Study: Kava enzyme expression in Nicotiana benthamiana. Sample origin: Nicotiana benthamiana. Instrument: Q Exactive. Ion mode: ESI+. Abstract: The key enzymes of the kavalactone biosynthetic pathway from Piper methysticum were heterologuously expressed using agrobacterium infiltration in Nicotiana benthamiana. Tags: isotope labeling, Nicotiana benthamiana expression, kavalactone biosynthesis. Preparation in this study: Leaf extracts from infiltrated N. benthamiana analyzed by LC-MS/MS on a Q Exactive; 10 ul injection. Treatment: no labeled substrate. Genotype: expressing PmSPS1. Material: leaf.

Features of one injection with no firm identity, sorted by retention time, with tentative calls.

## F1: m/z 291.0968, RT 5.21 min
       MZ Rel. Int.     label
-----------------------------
 130.0649        84  C9H8N+
 132.0805         6 C9H10N+
 146.0598        11 C9H8NO+
 159.0914        78 C10H11N2+
 160.0754         5 C10H10NO+
 170.0597        21 C11H8NO+
 183.0914         5 C12H11N2+
 184.0754        28 C12H10NO+
 185.0706        36 C11H9N2O+
 187.0862         9 C11H11N2O+
 188.0702        59 C11H10NO2+
 200.0703        12 C12H10NO2+ loss of C2H5NO3
 201.1019        31 C12H13N2O+ loss of C2H2O4
 227.0810       100 C13H11N2O2+ loss of CH2O2 + H2O
 229.0961         4
 231.0759         5 C12H11N2O3+ loss of C2H4O2
 245.0916        67 C13H13N2O3+ loss of CH2O2
 255.0755         3
-> Tentatively Malonyltryptophan, O=C(O)CC(=O)NC(Cc1c[nH]c2ccccc12)C(=O)O (C14H14N2O5, [M+H]+). Likely class: Carboxylic acids and derivatives.
Ranked candidates for C14H14N2O5 [M+H]+: Malonyltryptophan, O=C(O)CC(=O)NC(Cc1c[nH]c2ccccc12)C(=O)O 0.68 | something else 0.32

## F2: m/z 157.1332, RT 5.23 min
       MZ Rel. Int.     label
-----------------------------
  55.0543         4   C4H7+
  58.0289         2
  75.0552        68 C2H7N2O+ loss of C6H10
  83.0854        18 C6H11+ loss of C2H6N2O
 100.1119        12 C6H14N+ loss of C2H3NO
 157.1333       100 C8H17N2O+ precursor
-> Tentatively 1-cyclohexyl-3-methylurea, CNC(=O)NC1CCCCC1 (C8H16N2O, [M+H]+).
Ranked candidates for C8H16N2O [M+H]+: 1-cyclohexyl-3-methylurea, CNC(=O)NC1CCCCC1 0.61 | something else 0.39

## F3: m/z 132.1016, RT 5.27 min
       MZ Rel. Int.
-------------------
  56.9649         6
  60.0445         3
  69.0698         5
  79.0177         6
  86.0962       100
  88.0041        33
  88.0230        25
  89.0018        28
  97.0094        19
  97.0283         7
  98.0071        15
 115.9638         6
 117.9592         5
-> C6H14NO2+; most likely C6H13NO2 as [M+H]+. No structure assigned. Much of the strong signal is not assigned to this ion.

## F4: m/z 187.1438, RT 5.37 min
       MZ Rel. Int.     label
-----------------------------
  70.0287        11 C3H4NO+
  72.0443        13 C3H6NO+
 100.0755        92 C5H10NO+ methylene-morpholinium
 114.0548       100 C5H8NO2+ from *C(=O)N1CCOCC1
 187.1435         9 C9H19N2O2+ precursor
-> [M+H]+ of C9H18N2O2, probably N,N-diethylmorpholine-4-carboxamide, CCN(CC)C(=O)N1CCOCC1. Likely class: Oxazinanes.
Ranked candidates for C9H18N2O2 [M+H]+: N,N-diethylmorpholine-4-carboxamide, CCN(CC)C(=O)N1CCOCC1 0.77 | something else 0.23

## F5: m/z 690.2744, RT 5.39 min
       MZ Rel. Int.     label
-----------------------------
  86.0963         5 C5H12N+
 109.0646         5  C7H9O+
 121.0646        15  C8H9O+
 133.0282         5 C8H5O2+
 136.0755        10 C8H10NO+
 137.0595        22 C8H9O2+
 141.0907         5 C8H13O2+
 149.0594         7 C9H9O2+
 155.0699        15 C8H11O3+
 164.0702         9 C9H10NO2+
 165.0544        13 C9H9O3+
 165.0907        50 C10H13O2+
 169.0856        14 C9H13O3+
 177.0543        63 C10H9O3+
 179.0699        50 C10H11O3+
 181.0854        14 C10H13O3+
 197.0805       100 C10H13O4+
 269.1167        16 C17H17O3+
 301.1426        15 C18H21O4+
 314.1387        26 C18H20NO4+
 327.1219         5 C19H19O5+
 329.1378        17 C19H21O5+
-> Best ion formula, uncertain: C34H44NO14+.

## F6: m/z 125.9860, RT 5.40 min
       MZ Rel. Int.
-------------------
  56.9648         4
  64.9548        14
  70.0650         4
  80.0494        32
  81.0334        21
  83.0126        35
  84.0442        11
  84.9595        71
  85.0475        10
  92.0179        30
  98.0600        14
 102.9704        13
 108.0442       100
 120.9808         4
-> Formula: undetermined. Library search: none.

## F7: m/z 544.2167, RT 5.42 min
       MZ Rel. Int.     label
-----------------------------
 121.0646        34  C8H9O+
 123.0438        11 C7H7O2+
 125.0596        14 C7H9O2+
 133.0282       100 C8H5O2+
 136.0756        10 C8H10NO+
 137.0595        11 C8H9O2+
 139.0750        11 C8H11O2+
 149.0596         7 C9H9O2+
 153.0544        26 C8H9O3+
 155.0700        30 C8H11O3+
 164.0703        32 C9H10NO2+
 165.0544        50 C9H9O3+
 167.0700        52 C9H11O3+
 177.0544        63 C10H9O3+
 181.0857        10 C10H13O3+
 183.0649        66 C9H11O4+
 185.0803         8 C9H13O4+
 195.0649        70 C10H11O4+
 213.0753        65 C10H13O5+
 314.1384        23 C18H20NO4+
 345.1323         6 C19H21O6+
 346.1044         6
-> Best ion formula, uncertain: C28H34NO10+.

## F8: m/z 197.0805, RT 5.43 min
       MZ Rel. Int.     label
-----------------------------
  70.0650        10
  72.0806        14
  95.0853         3
  98.0604         4
 107.0854        10 C8H11+ loss of C2H2O4
 123.0439         5 C7H7O2+ loss of C3H6O2
 133.1014         5
 137.0598         6 C8H9O2+ loss of C2H4O2
 137.0960         3
 140.0467        60 C7H8O3+•
 155.0700       100 C8H11O3+ loss of C2H2O
 169.1331         3
 179.1060         6
 197.0798        16 C10H13O4+ precursor
-> [M+H]+ of C10H12O4; a weak lead is 3',5'-Dimethoxy-4'-hydroxyacetophenone, COc1cc(C(C)=O)cc(OC)c1O or something close to it. Likely class: Organooxygen compounds.
Ranked candidates for C10H12O4 [M+H]+: 3',5'-Dimethoxy-4'-hydroxyacetophenone, COc1cc(C(C)=O)cc(OC)c1O 0.27 | 1-(3-hydroxy-4,5-dimethoxyphenyl)ethanone, COc1cc(C(C)=O)cc(O)c1OC 0.03 | something else 0.70

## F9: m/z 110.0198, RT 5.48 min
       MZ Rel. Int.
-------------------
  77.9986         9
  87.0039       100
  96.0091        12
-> Reads as magnesium adduct ion (MgC2H4N3O+). A better scan would help confirm this.

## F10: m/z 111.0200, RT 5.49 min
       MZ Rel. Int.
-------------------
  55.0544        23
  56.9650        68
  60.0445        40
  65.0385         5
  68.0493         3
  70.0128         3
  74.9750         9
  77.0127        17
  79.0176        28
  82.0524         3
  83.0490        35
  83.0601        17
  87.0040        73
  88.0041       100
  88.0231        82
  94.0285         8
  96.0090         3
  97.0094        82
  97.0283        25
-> Formula: undetermined. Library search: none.

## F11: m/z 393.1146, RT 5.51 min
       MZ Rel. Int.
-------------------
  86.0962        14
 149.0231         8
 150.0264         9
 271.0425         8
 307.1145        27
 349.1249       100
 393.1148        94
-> Precursor loses CO2 to 349.1249, C3H2O3 to 307.1145. Fragments with one fitting formula: 86.0962 C5H12N+. Formula: undetermined. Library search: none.

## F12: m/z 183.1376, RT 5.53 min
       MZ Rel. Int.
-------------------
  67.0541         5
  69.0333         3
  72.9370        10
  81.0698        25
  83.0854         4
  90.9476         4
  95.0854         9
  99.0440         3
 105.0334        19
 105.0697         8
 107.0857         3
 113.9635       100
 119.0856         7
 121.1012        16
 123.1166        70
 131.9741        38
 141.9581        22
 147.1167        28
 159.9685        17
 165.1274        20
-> C11H19O2+; most likely C11H18O2 as [M+H]+. No structure assigned. Much of the strong signal is not assigned to this ion.

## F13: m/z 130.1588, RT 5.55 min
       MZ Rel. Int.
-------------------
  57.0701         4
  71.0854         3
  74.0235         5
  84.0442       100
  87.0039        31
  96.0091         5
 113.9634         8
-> Composition C8H20N+; not identified further. Much of the strong signal is not assigned to this ion.

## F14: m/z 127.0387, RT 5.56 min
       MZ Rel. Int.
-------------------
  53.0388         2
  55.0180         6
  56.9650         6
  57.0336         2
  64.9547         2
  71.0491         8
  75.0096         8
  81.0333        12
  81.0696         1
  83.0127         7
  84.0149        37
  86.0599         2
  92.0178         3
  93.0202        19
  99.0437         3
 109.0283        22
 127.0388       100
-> Composition C6H7O3+; not identified further.

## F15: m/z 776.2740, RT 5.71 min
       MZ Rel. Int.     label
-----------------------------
  85.0282        27 C4H5O2+
 109.0282        13 C6H5O2+
 121.0646        20  C8H9O+
 127.0387        18 C6H7O3+
 137.0595        27 C8H9O2+
 155.0699        12 C8H11O3+
 163.0750        17 C10H11O2+
 165.0543        15 C9H9O3+
 165.0907        48 C10H13O2+
 177.0543        60 C10H9O3+
 179.0699       100 C10H11O3+
 181.0856        59 C10H13O3+
 191.0699        61 C11H11O3+
 197.0804        80 C10H13O4+
 203.0699        12 C12H11O3+
 229.0854        15 C14H13O3+
 233.0801        17 C13H13O4+
 257.0802        13 C15H13O4+
 269.1165        14 C17H17O3+
 301.1428        13 C18H21O4+
 314.1380        35 C18H20NO4+
 329.1371        22 C19H21O5+
-> Best ion formula, uncertain: C37H46NO17+.

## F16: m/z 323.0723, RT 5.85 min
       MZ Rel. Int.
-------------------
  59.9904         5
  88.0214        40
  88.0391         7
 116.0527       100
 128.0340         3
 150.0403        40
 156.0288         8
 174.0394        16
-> Candidate ion formulas, none certain: C11H19N2O5S2+ 0.74. If right, neutral C11H18N2O5S2, [M+H]+. If C11H19N2O5S2+: peaks explained: 156.0288 C6H6NO4+, 116.0527 C5H10NS+, 88.0391 C3H6NO2+, 88.0214 C3H6NS+, 59.9904 CH2NS+. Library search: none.

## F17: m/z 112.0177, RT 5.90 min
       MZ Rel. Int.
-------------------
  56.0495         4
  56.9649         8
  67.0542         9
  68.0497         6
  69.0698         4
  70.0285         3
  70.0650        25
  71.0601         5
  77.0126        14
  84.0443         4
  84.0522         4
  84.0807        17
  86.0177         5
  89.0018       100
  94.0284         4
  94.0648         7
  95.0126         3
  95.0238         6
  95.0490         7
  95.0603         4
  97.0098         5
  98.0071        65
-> Formula: undetermined. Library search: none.

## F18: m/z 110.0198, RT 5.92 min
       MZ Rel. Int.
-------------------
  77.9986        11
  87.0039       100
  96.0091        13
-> Reads as magnesium adduct ion (MgC2H4N3O+). A better scan would help confirm this.

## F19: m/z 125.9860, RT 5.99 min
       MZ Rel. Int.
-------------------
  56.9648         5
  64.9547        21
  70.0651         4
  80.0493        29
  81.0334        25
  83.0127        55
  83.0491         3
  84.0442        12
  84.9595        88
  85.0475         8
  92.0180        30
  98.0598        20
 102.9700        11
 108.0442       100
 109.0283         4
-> Formula: undetermined. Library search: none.

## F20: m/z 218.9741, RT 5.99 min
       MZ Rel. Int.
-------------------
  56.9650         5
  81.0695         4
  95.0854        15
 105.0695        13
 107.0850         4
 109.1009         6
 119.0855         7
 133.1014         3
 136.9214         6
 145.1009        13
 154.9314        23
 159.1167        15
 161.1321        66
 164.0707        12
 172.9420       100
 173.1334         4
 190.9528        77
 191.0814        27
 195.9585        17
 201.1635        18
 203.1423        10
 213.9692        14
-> Likely inorganic or metal-containing ion.

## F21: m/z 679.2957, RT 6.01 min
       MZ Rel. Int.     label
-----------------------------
 136.0754         5 C8H10NO+
 138.0910        10 C8H12NO+
 150.0910         5 C9H12NO+
 166.0859        52 C9H12NO2+
 204.0651        19 C11H10NO3+
 285.1223         5 C16H17N2O3+
 293.1278         6 C18H17N2O2+
 297.1225        18 C17H17N2O3+
 299.1383        22 C17H19N2O3+
 311.1381         9 C18H19N2O3+
 315.1331        29 C17H19N2O4+
 325.1175        37 C18H17N2O4+
 337.1174       100 C19H17N2O4+
 357.1432         5 C19H21N2O5+
 369.1436         9 C20H21N2O5+
 446.2146         5
 450.2010         7 C25H28N3O5+
 458.1694         5 C26H24N3O5+
 462.2012         9 C26H28N3O5+
 464.2209        12 C31H30NO3+
 472.1856         5 C27H26N3O5+
 490.1960        29 C27H28N3O6+
-> Tentatively Hv-NCC-1, COC(=O)C1C(=O)c2c([nH]c(Cc3[nH]c(C=O)c(C)c3CCO)c2C)C1c1[nH]c(CC2NC(=O)C(C(O)CO)=C2C)c(C)c1CCC(=O)O (C35H42N4O10, [M+H]+). Likely class: Tetrapyrroles and derivatives.
Ranked candidates for C35H42N4O10 [M+H]+: Hv-NCC-1, COC(=O)C1C(=O)c2c([nH]c(Cc3[nH]c(C=O)c(C)c3CCO)c2C)C1c1[nH]c(CC2NC(=O)C(C(O)CO)=C2C)c(C)c1CCC(=O)O 0.56 | something else 0.44

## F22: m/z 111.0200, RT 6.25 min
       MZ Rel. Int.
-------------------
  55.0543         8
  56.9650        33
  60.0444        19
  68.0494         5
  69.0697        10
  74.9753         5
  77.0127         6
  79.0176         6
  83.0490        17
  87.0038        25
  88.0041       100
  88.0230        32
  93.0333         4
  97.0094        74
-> Formula: undetermined. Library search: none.
